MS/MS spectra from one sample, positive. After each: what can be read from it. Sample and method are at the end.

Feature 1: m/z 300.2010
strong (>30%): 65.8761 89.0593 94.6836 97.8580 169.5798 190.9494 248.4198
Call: Ion formula C12H30NO7+; adduct and structure open. This scan alone may not settle the call. Much of the strong signal is not assigned to this ion. Elutes at 18.5 min. Energy setting: 50.

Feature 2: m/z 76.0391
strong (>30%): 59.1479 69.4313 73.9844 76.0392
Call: Best ion formula, uncertain: C2H6NO2+. This scan alone may not settle the call. Much of the strong signal is not assigned to this ion. Elutes at 18.5 min. Energy setting: 50.

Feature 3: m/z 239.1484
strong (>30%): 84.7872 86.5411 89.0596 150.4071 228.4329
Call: Ion formula C10H23O6+; adduct and structure open. This scan alone may not settle the call. Much of the strong signal is not assigned to this ion. Elutes at 18.5 min. Energy setting: 50.

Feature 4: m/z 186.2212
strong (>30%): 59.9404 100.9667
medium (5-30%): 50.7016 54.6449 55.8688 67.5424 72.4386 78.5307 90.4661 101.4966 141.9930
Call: Best ion formula, uncertain: C12H28N+. Much of the strong signal is not assigned to this ion. The spectrum may be mixed. Elutes at 18.5 min. Energy setting: 50.

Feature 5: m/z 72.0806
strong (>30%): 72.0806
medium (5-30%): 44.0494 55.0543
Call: Ion C4H10N+, likely [M+H]+ of C4H9N; structure open. Elutes at 18.5 min. Energy setting: 50.
Peak formulas, by exact mass: 72.0806 C4H10N+ (precursor); 55.0543 C4H7+; 44.0494 C2H6N+
Chance of each structure for C4H9N [M+H]+: 0.18 Pyrrolidine, C1CCNC1; 0.03 butan-1-imine, CCCC=N; 0.79 none of these

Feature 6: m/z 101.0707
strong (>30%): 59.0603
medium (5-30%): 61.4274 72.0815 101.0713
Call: Ion formula C4H9N2O+; adduct and structure open. This scan alone may not settle the call. Elutes at 18.5 min. Energy setting: 50.
Peak formulas, by exact mass: 101.0713 C4H9N2O+ (precursor); 59.0603 C2H7N2+

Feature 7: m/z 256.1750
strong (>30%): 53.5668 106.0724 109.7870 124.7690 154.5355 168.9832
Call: Best ion formula, uncertain: C10H26NO6+. Another ion of the same compound would help confirm this. Much of the strong signal is not assigned to this ion. Elutes at 18.5 min. Energy setting: 50.

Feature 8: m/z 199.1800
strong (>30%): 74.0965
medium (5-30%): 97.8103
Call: Ion C11H23N2O+, likely [M+H]+ of C11H22N2O; structure open. This scan alone may not settle the call. Elutes at 18.5 min. Energy setting: 50.
Peak formulas, by exact mass: 74.0965 C4H12N+
Chance of each structure for C11H22N2O [M+H]+: 0.18 3-cyclohexyl-1,1-diethylurea, CCN(CC)C(=O)NC1CCCCC1; 0.82 none of these

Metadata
Instrument: Thermo Orbitrap Exploris 240
Run type: blank
Data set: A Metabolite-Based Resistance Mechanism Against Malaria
